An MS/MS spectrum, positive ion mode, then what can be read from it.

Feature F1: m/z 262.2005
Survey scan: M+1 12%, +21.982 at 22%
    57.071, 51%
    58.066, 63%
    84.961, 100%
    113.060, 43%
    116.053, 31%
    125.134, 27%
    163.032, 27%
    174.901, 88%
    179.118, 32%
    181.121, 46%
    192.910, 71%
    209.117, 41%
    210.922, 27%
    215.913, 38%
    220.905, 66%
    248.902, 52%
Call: Tentative composition C13H28NO4+. This scan alone may not settle the call. Some main peaks are unassigned, so the spectrum may be mixed. Retention 553 s. Collision energy 30.

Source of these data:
Organism or sample type: Homo sapiens
Mass spectrometer: Agilent 6545 QTOF
Preparation in this study: Cells washed with PBS, extracted with ice-cold 80% methanol by freeze-thaw cycles, lyophilized; reversed-phase C18 LC with Agilent 6545 QTOF, m/z 100-1200, DDA MS/MS.
Genotype: KDM2B knockdown (shKDM2B)
Strain: MDA-MB-231
Extract: 80% methanol
Material: breast cancer cells
Sample: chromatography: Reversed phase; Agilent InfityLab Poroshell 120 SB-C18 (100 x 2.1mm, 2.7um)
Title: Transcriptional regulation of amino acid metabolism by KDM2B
